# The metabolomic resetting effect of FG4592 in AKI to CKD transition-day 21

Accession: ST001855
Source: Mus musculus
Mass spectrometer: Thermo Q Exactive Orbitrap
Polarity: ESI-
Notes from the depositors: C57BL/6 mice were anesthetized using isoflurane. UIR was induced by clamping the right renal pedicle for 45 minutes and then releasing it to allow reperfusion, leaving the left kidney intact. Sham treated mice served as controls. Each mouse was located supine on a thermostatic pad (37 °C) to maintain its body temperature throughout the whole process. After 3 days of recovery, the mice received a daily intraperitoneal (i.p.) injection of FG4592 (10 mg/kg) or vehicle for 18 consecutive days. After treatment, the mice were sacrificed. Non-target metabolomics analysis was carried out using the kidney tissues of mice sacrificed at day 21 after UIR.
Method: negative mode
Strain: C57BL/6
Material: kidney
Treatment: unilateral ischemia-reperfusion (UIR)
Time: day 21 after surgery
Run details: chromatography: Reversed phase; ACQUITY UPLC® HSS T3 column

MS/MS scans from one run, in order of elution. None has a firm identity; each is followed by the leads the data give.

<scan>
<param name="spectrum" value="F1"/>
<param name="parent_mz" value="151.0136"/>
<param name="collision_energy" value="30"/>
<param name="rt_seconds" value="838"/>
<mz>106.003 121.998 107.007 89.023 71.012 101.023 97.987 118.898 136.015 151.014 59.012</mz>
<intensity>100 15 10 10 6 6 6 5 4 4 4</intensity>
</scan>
By mass alone: 89.023 C3H5O3-, 71.012 C3H3O2-. The spectrum may be mixed.

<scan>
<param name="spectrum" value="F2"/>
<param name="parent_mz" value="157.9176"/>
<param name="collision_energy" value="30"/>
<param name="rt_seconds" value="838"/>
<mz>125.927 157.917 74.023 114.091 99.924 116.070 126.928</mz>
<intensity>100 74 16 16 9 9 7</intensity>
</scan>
Unknown. The spectrum may be mixed.

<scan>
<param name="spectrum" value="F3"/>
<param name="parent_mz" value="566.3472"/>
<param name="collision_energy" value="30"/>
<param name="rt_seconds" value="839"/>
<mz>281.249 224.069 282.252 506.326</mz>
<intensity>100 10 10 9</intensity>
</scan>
The ion is C27H53NO9P-.

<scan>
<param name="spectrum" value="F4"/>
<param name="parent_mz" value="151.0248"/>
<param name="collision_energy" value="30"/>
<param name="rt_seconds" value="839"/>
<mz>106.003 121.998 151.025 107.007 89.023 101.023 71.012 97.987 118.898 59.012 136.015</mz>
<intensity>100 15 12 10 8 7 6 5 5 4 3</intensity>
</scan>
Ranked ion formulas (unconfirmed): C5H3N4O2- (75% of fragment height). Under C5H3N4O2-: assigned ions: 121.998 C4N3O2-, 106.003 C4N3O-. Mass differences fit CH3NO to 106.003. The spectrum may be mixed.

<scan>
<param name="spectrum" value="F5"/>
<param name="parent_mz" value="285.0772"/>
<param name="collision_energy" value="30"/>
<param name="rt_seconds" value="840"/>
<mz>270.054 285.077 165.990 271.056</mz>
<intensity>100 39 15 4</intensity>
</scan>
Likely iron adduct ion: FeC13H20NONa-. (p = 0.64)

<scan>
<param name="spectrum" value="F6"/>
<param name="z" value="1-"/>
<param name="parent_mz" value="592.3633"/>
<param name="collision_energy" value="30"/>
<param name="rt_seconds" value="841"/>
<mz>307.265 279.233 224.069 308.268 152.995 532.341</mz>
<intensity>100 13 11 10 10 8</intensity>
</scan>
Ranked ion formulas (unconfirmed): C29H55NO9P- (100% of fragment height).

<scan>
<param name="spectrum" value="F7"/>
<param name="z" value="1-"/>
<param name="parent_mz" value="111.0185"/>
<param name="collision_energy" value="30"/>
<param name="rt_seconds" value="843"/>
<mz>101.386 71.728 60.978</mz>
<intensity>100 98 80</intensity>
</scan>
Tentative composition C4H3N2O2-. Another ion of the same compound would help confirm this. Much of the strong signal is not assigned to this ion.
